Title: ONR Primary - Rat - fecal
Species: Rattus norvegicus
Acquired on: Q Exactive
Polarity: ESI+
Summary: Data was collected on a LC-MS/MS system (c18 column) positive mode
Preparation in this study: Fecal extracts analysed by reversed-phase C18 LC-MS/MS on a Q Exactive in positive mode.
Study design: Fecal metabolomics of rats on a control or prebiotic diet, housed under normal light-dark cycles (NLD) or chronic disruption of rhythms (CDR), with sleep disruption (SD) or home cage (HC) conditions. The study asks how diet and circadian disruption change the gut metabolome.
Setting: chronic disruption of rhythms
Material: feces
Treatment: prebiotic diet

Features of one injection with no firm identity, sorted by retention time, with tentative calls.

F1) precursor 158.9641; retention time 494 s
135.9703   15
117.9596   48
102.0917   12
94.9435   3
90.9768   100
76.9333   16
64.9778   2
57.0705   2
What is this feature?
Likely inorganic or metal-containing ion.

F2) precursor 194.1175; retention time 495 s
194.1177   100 (precursor)
148.9772   4
136.0473   1
135.0441   55 (C8H7O2+)
130.9663   4
129.9791   2
112.9669   5
111.9683   7
107.0496   3 (C7H7O+)
58.0656   17 (C3H8N+)
Best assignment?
Ion C11H16NO2+, likely [M]+ of C11H16NO2; structure open.
Possible structures for C11H16NO2 [M]+ (probability): (4-carboxyphenyl)methyl-trimethylazanium, C[N+](C)(C)Cc1ccc(C(=O)O)cc1: 0.53; something else: 0.47

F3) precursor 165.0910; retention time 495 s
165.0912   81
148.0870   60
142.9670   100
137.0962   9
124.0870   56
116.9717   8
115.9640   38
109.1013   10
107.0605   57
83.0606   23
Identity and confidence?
The ion is C10H13O2+. May be an in-source fragment.

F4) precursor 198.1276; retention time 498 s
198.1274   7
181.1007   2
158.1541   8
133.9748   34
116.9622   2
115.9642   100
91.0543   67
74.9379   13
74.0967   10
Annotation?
The ion is C14H16N+. Much of the strong signal is not assigned to this ion.

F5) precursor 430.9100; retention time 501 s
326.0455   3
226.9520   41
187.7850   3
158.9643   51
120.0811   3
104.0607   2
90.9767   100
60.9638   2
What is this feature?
Likely inorganic or metal-containing ion.

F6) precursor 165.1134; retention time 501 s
165.1137   80 (precursor)
148.0871   80 (C8H10N3+)
142.9670   100
137.0966   9
133.9742   12
124.0871   68 (C6H10N3+)
116.9721   9
115.9641   50
107.0605   63 (C6H7N2+)
83.0606   38 (C4H7N2+)
Which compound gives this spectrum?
Best ion formula, uncertain: C8H13N4+.

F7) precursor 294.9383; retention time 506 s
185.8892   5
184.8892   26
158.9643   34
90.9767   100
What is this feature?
Likely inorganic or metal-containing ion.

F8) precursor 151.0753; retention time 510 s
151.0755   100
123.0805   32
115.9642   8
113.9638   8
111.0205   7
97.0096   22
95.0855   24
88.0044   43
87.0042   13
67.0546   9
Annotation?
Best ion formula, uncertain: C9H11O2+. This spectrum alone may not be enough to confirm it.

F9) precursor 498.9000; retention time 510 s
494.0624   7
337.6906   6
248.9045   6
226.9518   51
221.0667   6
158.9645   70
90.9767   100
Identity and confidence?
Probably not a sample metabolite as such: salt cluster ion, C7H3O10F6Na6+.

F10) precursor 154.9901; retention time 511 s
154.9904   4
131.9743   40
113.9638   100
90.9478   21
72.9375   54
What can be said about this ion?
Likely inorganic or metal-containing ion.

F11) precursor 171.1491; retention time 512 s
171.1494   100 (precursor)
148.9772   11
147.9692   5
130.9670   4
116.9719   11
90.9479   3
89.0711   83 (C3H9N2O+)
83.0859   10 (C6H11+)
72.9375   12
72.0447   55 (C3H6NO+)
Annotation?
[M+H]+ of C9H18N2O; best candidate, uncertain: 3-Cyclohexyl-1,1-dimethylurea, CN(C)C(=O)NC1CCCCC1.
Possible structures for C9H18N2O [M+H]+ (probability): 3-Cyclohexyl-1,1-dimethylurea, CN(C)C(=O)NC1CCCCC1: 0.59; something else: 0.41

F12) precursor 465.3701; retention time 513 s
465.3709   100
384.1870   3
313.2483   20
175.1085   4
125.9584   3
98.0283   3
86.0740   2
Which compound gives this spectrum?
The ion is C30H50NaO2+. This scan alone may not settle the call.

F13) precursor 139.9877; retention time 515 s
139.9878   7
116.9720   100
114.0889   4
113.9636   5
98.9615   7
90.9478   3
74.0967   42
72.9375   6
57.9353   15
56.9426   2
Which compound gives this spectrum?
Likely inorganic or metal-containing ion. This scan alone may not settle the call.

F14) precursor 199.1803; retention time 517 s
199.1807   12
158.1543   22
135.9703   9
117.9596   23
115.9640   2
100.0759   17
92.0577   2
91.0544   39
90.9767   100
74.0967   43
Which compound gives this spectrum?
Best ion formula, uncertain: C11H23N2O+.

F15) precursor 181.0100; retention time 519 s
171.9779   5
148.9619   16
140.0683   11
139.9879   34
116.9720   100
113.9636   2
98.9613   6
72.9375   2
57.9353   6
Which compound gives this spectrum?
Likely inorganic or metal-containing ion.

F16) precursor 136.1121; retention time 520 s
136.1121   100 (precursor)
111.9686   4
109.0760   5
107.0859   4 (C8H11+)
94.0651   4 (C6H8N+)
91.0553   3 (C7H7+)
What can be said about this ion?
The ion is C9H14N+. Class: Benzene and substituted derivatives.

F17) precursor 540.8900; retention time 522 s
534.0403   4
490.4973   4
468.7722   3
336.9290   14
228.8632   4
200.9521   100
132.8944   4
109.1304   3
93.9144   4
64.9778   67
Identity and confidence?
Likely inorganic or metal-containing ion.

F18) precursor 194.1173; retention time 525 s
194.1176   100 (precursor)
148.9768   4
136.0475   2
135.0441   53 (C8H7O2+)
130.9667   1
129.9791   1
112.9671   2
111.9685   4
107.0494   1
58.0656   18 (C3H8N+)
What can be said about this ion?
Tentatively (4-carboxyphenyl)methyl-trimethylazanium, C[N+](C)(C)Cc1ccc(C(=O)O)cc1 or a related isomer (C11H16NO2, [M]+).
Possible structures for C11H16NO2 [M]+ (probability): (4-carboxyphenyl)methyl-trimethylazanium, C[N+](C)(C)Cc1ccc(C(=O)O)cc1: 0.35; (3-carboxyphenyl)methyl-trimethylazanium, C[N+](C)(C)Cc1cccc(C(=O)O)c1: 0.06; something else: 0.59

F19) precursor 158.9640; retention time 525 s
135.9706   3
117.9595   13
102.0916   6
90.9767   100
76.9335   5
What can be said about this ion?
Likely inorganic or metal-containing ion.

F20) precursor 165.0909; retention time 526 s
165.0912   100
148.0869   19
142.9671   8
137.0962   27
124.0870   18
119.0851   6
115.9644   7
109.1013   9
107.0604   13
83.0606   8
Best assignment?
[M+H]+ of C10H12O2; best candidate, uncertain: Duroquinone, CC1=C(C)C(=O)C(C)=C(C)C1=O.

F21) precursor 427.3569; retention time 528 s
427.3581   11 (precursor)
386.2368   6
385.2362   7
215.1783   6
205.1238   8
191.1069   6 (C12H15O2+)
165.0911   100 (C10H13O2+)
95.0854   6 (C7H11+)
83.0860   9 (C6H11+)
69.0703   33 (C5H9+)
Annotation?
Tentatively CC(C)=CCCC(C)=CCCC(C)CCCC1(C)CCc2c(C)c(O)c(C)c(C)c2O1 or a related isomer (C29H46O2, [M+H]+). Class: Prenol lipids.
Possible structures for C29H46O2 [M+H]+ (probability): CC(C)=CCCC(C)=CCCC(C)CCCC1(C)CCc2c(C)c(O)c(C)c(C)c2O1: 0.28; something else: 0.72

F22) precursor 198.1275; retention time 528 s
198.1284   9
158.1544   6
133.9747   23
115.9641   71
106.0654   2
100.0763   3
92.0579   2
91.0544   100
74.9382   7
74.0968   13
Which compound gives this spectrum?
The ion is C14H16N+.

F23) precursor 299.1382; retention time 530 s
299.1388   100 (precursor)
284.1185   3
271.1449   12 (C16H19N2O2+)
257.1286   5 (C15H17N2O2+)
240.1261   4 (C15H16N2O+•)
225.1016   3 (C14H13N2O+)
212.1307   3 (C14H16N2+•)
90.9768   4
82.9453   4
80.9480   3
Identity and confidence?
Best ion formula, uncertain: C17H19N2O3+. This scan alone may not settle the call.

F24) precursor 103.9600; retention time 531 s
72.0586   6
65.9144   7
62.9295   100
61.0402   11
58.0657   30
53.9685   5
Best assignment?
Likely inorganic or metal-containing ion.

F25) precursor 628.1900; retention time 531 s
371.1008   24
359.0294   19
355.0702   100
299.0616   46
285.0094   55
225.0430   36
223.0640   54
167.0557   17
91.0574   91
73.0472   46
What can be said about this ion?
Likely siloxane background ion.

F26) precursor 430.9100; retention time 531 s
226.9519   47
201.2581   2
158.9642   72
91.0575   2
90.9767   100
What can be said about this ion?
Likely inorganic or metal-containing ion.

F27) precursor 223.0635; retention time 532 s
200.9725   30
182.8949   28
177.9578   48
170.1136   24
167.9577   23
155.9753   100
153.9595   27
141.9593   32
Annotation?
Likely inorganic or metal-containing ion.

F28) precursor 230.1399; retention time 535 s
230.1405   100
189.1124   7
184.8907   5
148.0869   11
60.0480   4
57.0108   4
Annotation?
The ion is C12H16N5+. This scan alone may not settle the call.

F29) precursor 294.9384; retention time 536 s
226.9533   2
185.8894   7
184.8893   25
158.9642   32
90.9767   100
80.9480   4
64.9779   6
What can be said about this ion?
Likely inorganic or metal-containing ion.

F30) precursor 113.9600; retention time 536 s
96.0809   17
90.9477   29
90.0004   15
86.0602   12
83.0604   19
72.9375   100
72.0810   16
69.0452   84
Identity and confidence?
Likely inorganic or metal-containing ion. This scan alone may not settle the call.

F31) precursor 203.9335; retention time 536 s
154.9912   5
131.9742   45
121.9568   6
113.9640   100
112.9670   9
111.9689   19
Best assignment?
Likely inorganic or metal-containing ion.

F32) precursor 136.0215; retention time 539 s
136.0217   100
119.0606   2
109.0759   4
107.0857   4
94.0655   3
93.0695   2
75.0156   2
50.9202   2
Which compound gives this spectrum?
Best ion formula, uncertain: C7H6NS+. This scan alone may not settle the call.

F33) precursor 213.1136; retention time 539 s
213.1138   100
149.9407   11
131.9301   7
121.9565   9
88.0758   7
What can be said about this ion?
Best ion formula, uncertain: C12H13N4+. Another ion of the same compound would help confirm this.

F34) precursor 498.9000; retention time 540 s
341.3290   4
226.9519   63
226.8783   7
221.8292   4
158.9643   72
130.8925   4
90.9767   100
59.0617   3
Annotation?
Probably not a sample metabolite as such: salt cluster ion, C7H3O10F6Na6+.
